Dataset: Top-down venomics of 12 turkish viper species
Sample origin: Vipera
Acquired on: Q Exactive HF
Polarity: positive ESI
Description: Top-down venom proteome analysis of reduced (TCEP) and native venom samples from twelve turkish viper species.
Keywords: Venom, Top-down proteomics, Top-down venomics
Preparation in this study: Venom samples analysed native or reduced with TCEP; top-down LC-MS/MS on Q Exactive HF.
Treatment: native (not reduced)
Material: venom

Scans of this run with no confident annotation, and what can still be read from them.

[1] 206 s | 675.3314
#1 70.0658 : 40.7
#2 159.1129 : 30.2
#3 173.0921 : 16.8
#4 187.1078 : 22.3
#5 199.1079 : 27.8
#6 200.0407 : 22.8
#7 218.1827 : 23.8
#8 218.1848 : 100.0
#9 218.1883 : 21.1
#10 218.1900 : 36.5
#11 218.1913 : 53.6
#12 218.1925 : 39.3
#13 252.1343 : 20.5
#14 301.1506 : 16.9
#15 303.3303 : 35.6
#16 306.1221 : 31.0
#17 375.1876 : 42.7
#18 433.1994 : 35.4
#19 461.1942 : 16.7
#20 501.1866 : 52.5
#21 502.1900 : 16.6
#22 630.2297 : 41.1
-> Fragments with one fitting formula: 173.0921 C7H13N2O3+, 70.0658 C4H8N+.

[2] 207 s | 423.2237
#1 70.0658 : 6.3 C4H8N+
#2 84.0450 : 8.1 C4H6NO+
#3 84.0814 : 4.4 C5H10N+
#4 86.0970 : 73.9 C5H12N+
#5 101.0714 : 5.5 C4H9N2O+
#6 110.0716 : 26.5 C5H8N3+
#7 111.0750 : 4.8
#8 129.1024 : 5.1 C6H13N2O+
#9 130.0501 : 53.9 C5H8NO3+
#10 136.0758 : 85.9 C8H10NO+
#11 137.0791 : 4.8
#12 147.0765 : 100.0 C5H11N2O3+
#13 161.0122 : 3.7
#14 175.1191 : 3.3
#15 205.0021 : 3.9
#16 249.1599 : 35.5 C14H21N2O2+
#17 250.1632 : 3.5
#18 276.0867 : 5.7 C14H14NO5+
#19 293.1133 : 4.4 C14H17N2O5+
#20 310.1398 : 18.6 C14H20N3O5+
#21 322.1875 : 3.6
#22 323.1908 : 8.0
-> Tentatively Tyr-Leu-Gln, CC(C)CC(NC(=O)C(N)Cc1ccc(O)cc1)C(=O)NC(CCC(N)=O)C(=O)O or a related isomer (C20H30N4O6, [M+H]+). Class: Polypeptides. (p = 0.52).
Candidates for C20H30N4O6 [M+H]+, with the chance of each: Tyr-Leu-Gln, CC(C)CC(NC(=O)C(N)Cc1ccc(O)cc1)C(=O)NC(CCC(N)=O)C(=O)O, p=0.18; none of these, p=0.82

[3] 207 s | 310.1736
#1 70.0658 : 2.7 C4H8N+
#2 72.0814 : 1.8 C4H10N+
#3 84.0450 : 2.2 C4H6NO+
#4 84.0814 : 5.5 C5H10N+
#5 86.0970 : 7.5 C5H12N+
#6 98.0217 : 20.2 C2H5NNaO2+
#7 101.0172 : 7.3
#8 108.0788 : 5.6 C5H11NNa+
#9 110.0716 : 3.4 C5H8N3+
#10 129.1024 : 3.0 C6H13N2O+
#11 130.0500 : 4.8 C5H8NO3+
#12 136.0758 : 13.2 C8H10NO+
#13 147.0765 : 8.6 C5H11N2O3+
#14 150.0527 : 18.0 C6H9NNaO2+
#15 197.0898 : 5.6 C7H14N2NaO3+
#16 207.0740 : 1.8 C8H12N2NaO3+
#17 219.1121 : 3.4 C10H16N2NaO2+ (loss of C3H9NO2)
#18 219.1137 : 8.3 C12H15N2O2+ (loss of CH10NNaO2)
#19 264.0801 : 2.4
#20 292.1631 : 2.7 C13H23N3NaO3+ (loss of H2O)
#21 303.3294 : 2.5
#22 310.1736 : 100.0 C13H25N3NaO4+ precursor
-> Ion formula probably C13H25N3NaO4+. (p = 0.54)
